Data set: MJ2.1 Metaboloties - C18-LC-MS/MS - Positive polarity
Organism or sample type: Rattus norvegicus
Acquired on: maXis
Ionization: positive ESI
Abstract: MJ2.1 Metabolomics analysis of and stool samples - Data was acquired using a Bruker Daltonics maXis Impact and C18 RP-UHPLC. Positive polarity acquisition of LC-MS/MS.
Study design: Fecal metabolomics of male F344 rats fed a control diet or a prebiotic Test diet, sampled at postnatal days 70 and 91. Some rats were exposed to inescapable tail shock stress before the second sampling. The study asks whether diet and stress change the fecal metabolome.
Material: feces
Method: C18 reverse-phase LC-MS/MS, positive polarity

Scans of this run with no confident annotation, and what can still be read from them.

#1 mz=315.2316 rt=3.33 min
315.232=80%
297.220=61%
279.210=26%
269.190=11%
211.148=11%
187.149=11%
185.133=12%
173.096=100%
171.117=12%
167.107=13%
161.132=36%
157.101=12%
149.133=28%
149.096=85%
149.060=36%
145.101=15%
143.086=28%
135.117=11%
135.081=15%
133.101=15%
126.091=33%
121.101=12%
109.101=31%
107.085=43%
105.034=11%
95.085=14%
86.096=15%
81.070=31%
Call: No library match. No formula scored well. Losses from the precursor: 2 H2O to 279.210, C2H6O to 269.190. Fragments with one fitting formula: 171.117 C13H15+, 161.132 C12H17+, 157.101 C12H13+, 149.133 C11H17+, 145.101 C11H13+, 143.086 C11H11+, 135.117 C10H15+, 135.081 C9H11O+, 133.101 C10H13+, 121.101 C9H13+, 109.101 C8H13+, 107.085 C8H11+, 95.085 C7H11+, 86.096 C5H12N+, 81.070 C6H9+.

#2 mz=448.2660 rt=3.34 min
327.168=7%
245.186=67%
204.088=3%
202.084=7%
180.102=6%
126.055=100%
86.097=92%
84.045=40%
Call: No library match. No formula scored well. Losses from the precursor: C8H13NO5 to 245.186. Fragments with one fitting formula: 126.055 C6H8NO2+, 86.097 C5H12N+, 84.045 C4H6NO+.

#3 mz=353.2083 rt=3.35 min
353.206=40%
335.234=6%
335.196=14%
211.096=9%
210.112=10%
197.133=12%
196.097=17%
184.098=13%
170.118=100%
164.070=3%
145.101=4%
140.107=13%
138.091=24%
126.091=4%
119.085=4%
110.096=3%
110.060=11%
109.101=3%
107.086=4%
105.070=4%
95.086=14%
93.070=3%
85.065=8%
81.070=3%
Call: Tentative composition C18H29N2O5+. This scan alone may not settle the call. (p = 0.66).
Fragment ions: 85.065: C5H9O+; 95.086: C7H11+; 105.070: C8H9+; 107.086: C8H11+; 110.060: C6H8NO+; 126.091: C7H12NO+; 138.091: C8H12NO+; 140.107: C8H14NO+; 170.118: C9H16NO2+; 184.098: C9H14NO3+; 196.097: C10H14NO3+; 197.133: C15H17+; 210.112: C11H16NO3+; 211.096: C11H15O4+; 335.196: C18H27N2O4+ loss of H2O; 353.206: C18H29N2O5+ precursor

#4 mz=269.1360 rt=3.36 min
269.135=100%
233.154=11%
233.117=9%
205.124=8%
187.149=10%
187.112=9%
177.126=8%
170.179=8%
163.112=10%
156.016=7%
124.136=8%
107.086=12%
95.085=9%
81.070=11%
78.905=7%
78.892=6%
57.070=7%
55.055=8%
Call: Ion formula C12H22NaO5+; adduct and structure open. This ion alone may not settle the call.

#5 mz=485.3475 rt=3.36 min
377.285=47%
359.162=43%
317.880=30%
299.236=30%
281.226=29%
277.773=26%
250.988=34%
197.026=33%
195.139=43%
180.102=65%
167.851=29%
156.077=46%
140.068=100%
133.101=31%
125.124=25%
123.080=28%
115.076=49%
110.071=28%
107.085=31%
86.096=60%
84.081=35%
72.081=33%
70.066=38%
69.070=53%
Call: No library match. No formula scored well. Fragments with one fitting formula: 156.077 C6H10N3O2+, 133.101 C10H13+, 115.076 C6H11O2+, 110.071 C5H8N3+, 107.085 C8H11+, 86.096 C5H12N+, 84.081 C5H10N+, 72.081 C4H10N+, 70.066 C4H8N+, 69.070 C5H9+.

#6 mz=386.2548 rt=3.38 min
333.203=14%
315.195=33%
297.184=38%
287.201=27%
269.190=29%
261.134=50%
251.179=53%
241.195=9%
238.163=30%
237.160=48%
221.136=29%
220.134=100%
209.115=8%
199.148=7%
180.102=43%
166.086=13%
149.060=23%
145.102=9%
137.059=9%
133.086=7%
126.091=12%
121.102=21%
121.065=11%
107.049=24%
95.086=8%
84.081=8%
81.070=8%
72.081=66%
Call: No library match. Candidate ion formulas, none certain: C20H36NO6+, score 0.10. Fragments with one fitting formula: 145.102 C11H13+, 133.086 C6H13O3+, 121.102 C9H13+, 121.065 C8H9O+, 107.049 C7H7O+, 95.086 C7H11+, 84.081 C5H10N+, 81.070 C6H9+, 72.081 C4H10N+.

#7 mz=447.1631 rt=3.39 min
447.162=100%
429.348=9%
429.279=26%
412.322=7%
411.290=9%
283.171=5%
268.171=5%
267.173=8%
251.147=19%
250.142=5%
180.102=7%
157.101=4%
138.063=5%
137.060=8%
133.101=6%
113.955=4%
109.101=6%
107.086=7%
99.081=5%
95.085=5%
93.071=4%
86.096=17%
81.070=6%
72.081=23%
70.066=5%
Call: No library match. No formula scored well. Fragments with one fitting formula: 157.101 C12H13+, 133.101 C10H13+, 109.101 C8H13+, 107.086 C8H11+, 99.081 C6H11O+, 95.085 C7H11+, 93.071 C7H9+, 86.096 C5H12N+, 81.070 C6H9+, 72.081 C4H10N+, 70.066 C4H8N+.

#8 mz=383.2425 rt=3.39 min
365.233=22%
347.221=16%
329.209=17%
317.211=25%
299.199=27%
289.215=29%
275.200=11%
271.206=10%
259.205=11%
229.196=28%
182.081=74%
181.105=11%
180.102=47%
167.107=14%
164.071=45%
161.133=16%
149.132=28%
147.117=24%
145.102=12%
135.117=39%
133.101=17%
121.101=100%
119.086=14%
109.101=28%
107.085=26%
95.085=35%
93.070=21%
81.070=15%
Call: Tentative composition C21H35O6+. This ion alone may not settle the call. (p = 0.89).
Fragment ions: 81.070: C6H9+; 93.070: C7H9+; 95.085: C7H11+; 107.085: C8H11+; 109.101: C8H13+; 119.086: C9H11+; 121.101: C9H13+; 133.101: C10H13+; 135.117: C10H15+; 145.102: C11H13+; 147.117: C11H15+; 149.132: C11H17+; 161.133: C12H17+; 167.107: C10H15O2+; 229.196: C17H25+; 259.205: C18H27O+; 271.206: C19H27O+; 275.200: C18H27O2+; 317.211: C20H29O3+ loss of CH6O3; 347.221: C21H31O4+ loss of 2 H2O; 365.233: C21H33O5+ loss of H2O

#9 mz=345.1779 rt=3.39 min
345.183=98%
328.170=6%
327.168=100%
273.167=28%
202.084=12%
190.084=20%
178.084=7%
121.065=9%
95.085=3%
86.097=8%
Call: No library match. Candidate ion formulas, none certain: C17H26N2NaO4+, score 0.13. Losses from the precursor: H2O to 327.168. Fragments with one fitting formula: 121.065 C8H9O+, 86.097 C5H12N+.

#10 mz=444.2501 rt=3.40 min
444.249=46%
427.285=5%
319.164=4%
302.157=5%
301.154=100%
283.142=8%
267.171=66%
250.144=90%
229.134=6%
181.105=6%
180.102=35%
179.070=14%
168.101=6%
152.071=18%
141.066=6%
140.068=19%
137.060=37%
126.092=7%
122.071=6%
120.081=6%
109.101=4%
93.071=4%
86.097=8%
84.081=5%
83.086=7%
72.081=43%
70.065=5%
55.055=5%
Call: Tentative composition C24H34N3O5+. (p = 0.78).
Fragment ions: 55.055: C4H7+; 70.065: C4H8N+; 72.081: C4H10N+; 83.086: C6H11+; 84.081: C5H10N+; 86.097: C5H12N+; 93.071: C7H9+; 120.081: C8H10N+; 122.071: C6H8N3+; 126.092: C7H12NO+; 137.060: C8H9O2+; 141.066: C6H9N2O2+; 152.071: C8H10NO2+; 168.101: C9H14NO2+; 179.070: C10H11O3+; 180.102: C10H14NO2+; 229.134: C14H17N2O+; 250.144: C14H20NO3+; 267.171: C14H23N2O3+; 301.154: C17H21N2O3+; 319.164: C17H23N2O4+; 444.249: C24H34N3O5+ precursor

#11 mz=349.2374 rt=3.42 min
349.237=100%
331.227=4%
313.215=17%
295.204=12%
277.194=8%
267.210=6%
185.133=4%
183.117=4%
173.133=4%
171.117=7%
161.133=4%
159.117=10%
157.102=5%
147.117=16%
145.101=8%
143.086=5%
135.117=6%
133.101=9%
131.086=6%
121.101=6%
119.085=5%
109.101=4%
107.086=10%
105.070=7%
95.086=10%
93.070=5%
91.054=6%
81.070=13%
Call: [M+H]+ of C21H32O4; a weak lead is Alfadolone, CC12CC(=O)C3C(CCC4CC(O)CCC43C)C1CCC2C(=O)CO or something close to it. (p = 0.67).
Chance of each structure for C21H32O4 [M+H]+: Alfadolone, CC12CC(=O)C3C(CCC4CC(O)CCC43C)C1CCC2C(=O)CO, p=46%; CC(=O)C1(O)CCC2C3CCC4CC(O)CCC4(C)C3C(=O)CC21C, p=20%; CC(=O)C1CCC2C3CCC4CC(O)C(O)CC4(C)C3C(=O)CC12C, p=7%; other, p=27%
Fragment ions: 81.070: C6H9+; 91.054: C7H7+; 93.070: C7H9+; 95.086: C7H11+; 105.070: C8H9+; 107.086: C8H11+; 109.101: C8H13+; 119.085: C9H11+; 121.101: C9H13+; 131.086: C10H11+; 133.101: C10H13+; 135.117: C10H15+; 143.086: C11H11+; 145.101: C11H13+; 147.117: C11H15+; 157.102: C12H13+; 159.117: C12H15+; 161.133: C12H17+; 171.117: C13H15+; 173.133: C13H17+; 183.117: C14H15+; 185.133: C14H17+; 267.210: C20H27+ loss of CH6O4; 313.215: C21H29O2+ loss of 2 H2O; 331.227: C21H31O3+ loss of H2O; 349.237: C21H33O4+ precursor

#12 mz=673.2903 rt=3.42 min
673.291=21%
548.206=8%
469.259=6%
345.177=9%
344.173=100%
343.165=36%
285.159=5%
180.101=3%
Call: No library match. Candidate ion formulas, none certain: C41H41N2O7+, score 0.17.

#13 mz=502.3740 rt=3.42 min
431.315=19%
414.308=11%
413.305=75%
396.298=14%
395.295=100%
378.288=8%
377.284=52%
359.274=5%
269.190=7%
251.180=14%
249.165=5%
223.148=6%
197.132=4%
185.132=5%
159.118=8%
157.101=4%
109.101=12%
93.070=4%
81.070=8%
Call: Ion C27H52NO7+, likely [M+NH4]+ of C27H48O7; structure open. Much of the strong signal is not assigned to this ion.

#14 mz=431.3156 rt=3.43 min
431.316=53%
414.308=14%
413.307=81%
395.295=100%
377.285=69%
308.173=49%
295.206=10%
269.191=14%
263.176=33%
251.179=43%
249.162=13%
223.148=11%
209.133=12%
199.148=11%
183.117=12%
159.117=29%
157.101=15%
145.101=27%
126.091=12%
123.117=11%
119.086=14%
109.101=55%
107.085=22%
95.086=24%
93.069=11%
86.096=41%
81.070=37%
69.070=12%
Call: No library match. No formula scored well. Losses from the precursor: 2 H2O to 395.295, 3 H2O to 377.285. Fragments with one fitting formula: 159.117 C12H15+, 157.101 C12H13+, 145.101 C11H13+, 126.091 C7H12NO+, 123.117 C9H15+, 119.086 C9H11+, 109.101 C8H13+, 107.085 C8H11+, 95.086 C7H11+, 93.069 C7H9+, 86.096 C5H12N+, 81.070 C6H9+, 69.070 C5H9+.

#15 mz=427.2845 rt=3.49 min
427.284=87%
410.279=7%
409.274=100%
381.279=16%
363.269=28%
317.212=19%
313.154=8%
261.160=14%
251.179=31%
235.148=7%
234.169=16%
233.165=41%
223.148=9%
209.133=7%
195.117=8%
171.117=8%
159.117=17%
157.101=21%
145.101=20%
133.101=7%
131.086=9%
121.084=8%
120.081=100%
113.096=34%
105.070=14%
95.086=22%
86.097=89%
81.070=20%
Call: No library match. No formula scored well. Losses from the precursor: H2O to 409.274, CH2O2 to 381.279, CH2O2 + H2O to 363.269. Fragments with one fitting formula: 171.117 C13H15+, 159.117 C12H15+, 157.101 C12H13+, 145.101 C11H13+, 133.101 C10H13+, 131.086 C10H11+, 120.081 C8H10N+, 113.096 C7H13O+, 105.070 C8H9+, 95.086 C7H11+, 86.097 C5H12N+, 81.070 C6H9+.

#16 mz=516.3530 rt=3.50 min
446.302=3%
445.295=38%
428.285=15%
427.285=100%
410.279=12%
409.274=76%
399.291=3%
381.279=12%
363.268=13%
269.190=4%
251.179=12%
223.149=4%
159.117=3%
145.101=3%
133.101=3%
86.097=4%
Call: Ion C27H50NO8+, likely [M+NH4]+ of C27H46O8; structure open. Class: Steroids and steroid derivatives. (p = 0.87).
Fragment ions: 251.179: C19H23+; 269.190: C19H25O+; 381.279: C26H37O2+; 427.285: C27H39O4+ loss of H11NO4; 445.295: C27H41O5+ loss of H9NO3

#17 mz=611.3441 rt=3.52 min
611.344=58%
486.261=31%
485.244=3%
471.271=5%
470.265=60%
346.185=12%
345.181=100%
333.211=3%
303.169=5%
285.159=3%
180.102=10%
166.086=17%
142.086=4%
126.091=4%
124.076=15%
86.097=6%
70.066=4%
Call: Ion C33H47N4O7+, likely [M+H]+ of C33H46N4O7; structure open. Class: Tetrapyrroles and derivatives. (p = 0.88).
Chance of each structure for C33H46N4O7 [M+H]+: CCC1C(C=C2NC(Cc3[nH]c(CC4NC(=O)C(C(C)O)=C4C)c(C)c3CCC(=O)O)=C(CCC(=O)O)C2C)NC(=O)C1C, p=9%; CCC1C(CC2=NC(Cc3[nH]c(CC4NC(=O)C(CCO)=C4C)c(C)c3CCC(=O)O)C(CCC(=O)O)=C2C)NC(=O)C1C (in silico), p=7%; CCC1=C(C)C(Cc2[nH]c(Cc3[nH]c(CC4NC(=O)C(C)C4CCO)c(C)c3CCC(=O)O)c(CCC(=O)O)c2C)NC1=O (in silico), p=4%; other, p=80%
Fragment ions: 86.097: C5H12N+; 124.076: C7H10NO+; 126.091: C7H12NO+; 142.086: C7H12NO2+; 166.086: C9H12NO2+; 180.102: C10H14NO2+; 303.169: C17H23N2O3+; 345.181: C19H25N2O4+; 470.265: C26H36N3O5+; 611.344: C33H47N4O7+ precursor

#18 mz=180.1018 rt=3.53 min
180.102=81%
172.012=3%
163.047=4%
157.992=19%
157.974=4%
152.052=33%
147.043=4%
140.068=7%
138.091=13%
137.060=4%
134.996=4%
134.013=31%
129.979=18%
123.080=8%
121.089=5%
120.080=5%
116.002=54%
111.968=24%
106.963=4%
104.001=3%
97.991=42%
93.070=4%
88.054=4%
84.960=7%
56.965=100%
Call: Ion formula C10H14NO2+; adduct and structure open. This scan alone may not settle the call. Much of the strong signal is not assigned to this ion.

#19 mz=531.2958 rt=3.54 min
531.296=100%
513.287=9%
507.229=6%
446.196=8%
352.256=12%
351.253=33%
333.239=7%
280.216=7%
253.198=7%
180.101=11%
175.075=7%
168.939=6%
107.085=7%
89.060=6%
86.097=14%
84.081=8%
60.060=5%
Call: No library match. No formula scored well. Losses from the precursor: H2O to 513.287. Fragments with one fitting formula: 107.085 C8H11+, 89.060 C4H9O2+, 86.097 C5H12N+, 84.081 C5H10N+.
